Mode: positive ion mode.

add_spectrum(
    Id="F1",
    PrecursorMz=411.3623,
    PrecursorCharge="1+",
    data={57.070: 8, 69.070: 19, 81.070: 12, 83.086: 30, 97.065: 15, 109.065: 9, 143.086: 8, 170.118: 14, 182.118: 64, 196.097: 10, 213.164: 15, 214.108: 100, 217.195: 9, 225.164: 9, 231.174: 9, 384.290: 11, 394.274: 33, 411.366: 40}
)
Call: Best ion formula, uncertain: C29H47O+. This ion alone may not settle the call. Some main peaks are unassigned, so the spectrum may be mixed. Retention 634 s.

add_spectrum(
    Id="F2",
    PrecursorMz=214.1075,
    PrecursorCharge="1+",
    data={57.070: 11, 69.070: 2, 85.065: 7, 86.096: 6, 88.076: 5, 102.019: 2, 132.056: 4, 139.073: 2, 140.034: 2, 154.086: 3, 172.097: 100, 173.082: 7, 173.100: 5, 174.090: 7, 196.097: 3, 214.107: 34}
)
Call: C10H16NO4+; most likely C10H15NO4 as [M+H]+. No structure assigned. (p = 0.72). Retention 635 s.
Peak assignments: 57.070 = C4H9+; 85.065 = C5H9O+; 86.096 = C5H12N+; 88.076 = C4H10NO+; 172.097 = C8H14NO3+; 214.107 = C10H16NO4+ (precursor)

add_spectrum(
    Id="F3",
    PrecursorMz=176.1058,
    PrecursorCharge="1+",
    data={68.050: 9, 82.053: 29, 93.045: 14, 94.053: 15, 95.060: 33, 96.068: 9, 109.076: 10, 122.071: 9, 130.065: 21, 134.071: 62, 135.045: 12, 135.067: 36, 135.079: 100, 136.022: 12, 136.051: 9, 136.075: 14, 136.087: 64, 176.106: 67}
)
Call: Low-mass fragments fit 136.087 C7H10N3+, 135.067 C6H7N4+, 134.071 C7H8N3+, 130.065 C9H8N+, 122.071 C6H8N3+, 109.076 C6H9N2+, 68.050 C4H6N+. Retention 635 s.

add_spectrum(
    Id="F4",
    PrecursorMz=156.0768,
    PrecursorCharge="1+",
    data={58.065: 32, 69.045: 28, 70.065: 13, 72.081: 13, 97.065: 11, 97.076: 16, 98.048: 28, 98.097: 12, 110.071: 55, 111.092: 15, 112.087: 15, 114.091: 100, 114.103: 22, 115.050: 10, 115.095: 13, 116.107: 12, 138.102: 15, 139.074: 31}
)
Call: The ion is C6H10N3O2+. (p = 0.97). Retention 635 s.
Peak assignments: 58.065 = C3H8N+; 69.045 = C3H5N2+; 70.065 = C4H8N+; 72.081 = C4H10N+; 97.076 = C5H9N2+; 110.071 = C5H8N3+; 112.087 = C5H10N3+; 115.050 = C4H7N2O2+; 139.074 = C6H9N3O+•

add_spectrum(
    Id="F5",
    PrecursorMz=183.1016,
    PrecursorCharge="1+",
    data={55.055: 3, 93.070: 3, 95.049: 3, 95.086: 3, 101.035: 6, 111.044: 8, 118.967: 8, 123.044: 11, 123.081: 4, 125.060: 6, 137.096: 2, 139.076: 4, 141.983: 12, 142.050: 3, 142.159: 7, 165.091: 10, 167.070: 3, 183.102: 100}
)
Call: C10H15O3+; most likely C10H14O3 as [M+H]+. No structure assigned. (p = 0.83). Retention 635 s.
Peak assignments: 55.055 = C4H7+; 93.070 = C7H9+; 95.049 = C6H7O+; 95.086 = C7H11+; 111.044 = C6H7O2+; 123.044 = C7H7O2+; 123.081 = C8H11O+; 125.060 = C7H9O2+; 137.096 = C9H13O+; 139.076 = C8H11O2+; 165.091 = C10H13O2+; 167.070 = C9H11O3+; 183.102 = C10H15O3+ (precursor)

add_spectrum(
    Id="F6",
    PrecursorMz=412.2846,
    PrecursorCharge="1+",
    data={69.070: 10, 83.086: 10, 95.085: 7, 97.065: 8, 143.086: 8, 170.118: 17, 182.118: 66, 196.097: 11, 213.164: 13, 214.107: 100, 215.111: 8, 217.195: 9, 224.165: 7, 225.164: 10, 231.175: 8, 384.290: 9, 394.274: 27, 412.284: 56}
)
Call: The ion is C26H38NO3+. Likely class: Prenol lipids. (p = 0.99). Retention 635 s.
Peak assignments: 69.070 = C5H9+; 83.086 = C6H11+; 95.085 = C7H11+; 97.065 = C6H9O+; 143.086 = C11H11+; 170.118 = C9H16NO2+; 182.118 = C10H16NO2+; 196.097 = C10H14NO3+; 213.164 = C16H21+; 217.195 = C16H25+; 224.165 = C13H22NO2+; 225.164 = C17H21+; 231.175 = C16H23O+; 384.290 = C25H38NO2+; 394.274 = C26H36NO2+; 412.284 = C26H38NO3+ (precursor)

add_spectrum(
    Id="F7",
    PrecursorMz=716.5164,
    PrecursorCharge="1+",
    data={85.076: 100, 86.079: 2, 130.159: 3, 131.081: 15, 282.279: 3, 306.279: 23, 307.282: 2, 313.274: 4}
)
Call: Best ion formula, uncertain: C36H70N5O9+. This ion alone may not settle the call. (p = 0.62). Retention 636 s.
Peak assignments: 85.076 = C4H9N2+; 131.081 = C5H11N2O2+; 306.279 = C20H36NO+

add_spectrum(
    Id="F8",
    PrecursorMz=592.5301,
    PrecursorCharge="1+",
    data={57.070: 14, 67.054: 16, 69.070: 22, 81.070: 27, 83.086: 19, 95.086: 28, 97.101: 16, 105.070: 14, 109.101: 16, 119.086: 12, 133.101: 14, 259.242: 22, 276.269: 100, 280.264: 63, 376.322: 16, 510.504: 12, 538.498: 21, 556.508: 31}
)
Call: Best ion formula, uncertain: C37H70NO4+. (p = 0.81). Retention 637 s.
Peak assignments: 57.070 = C4H9+; 67.054 = C5H7+; 69.070 = C5H9+; 81.070 = C6H9+; 83.086 = C6H11+; 95.086 = C7H11+; 97.101 = C7H13+; 105.070 = C8H9+; 109.101 = C8H13+; 119.086 = C9H11+; 259.242 = C19H31+; 276.269 = C19H34N+; 280.264 = C18H34NO+; 376.322 = C24H42NO2+; 510.504 = C36H64N+; 538.498 = C37H64NO+; 556.508 = C37H66NO2+

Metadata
Sample origin: Alternaria
Mass spectrometer: Q Exactive
Preparation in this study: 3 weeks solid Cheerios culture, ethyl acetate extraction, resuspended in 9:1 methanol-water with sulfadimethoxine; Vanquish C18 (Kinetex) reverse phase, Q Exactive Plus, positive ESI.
Sample: extract: ethyl acetate; method: C18 reverse phase, positive ESI, Q Exactive; time: 3 weeks; material: fungal culture extract
Dataset: Chemical and Genetic Fungal Diversity
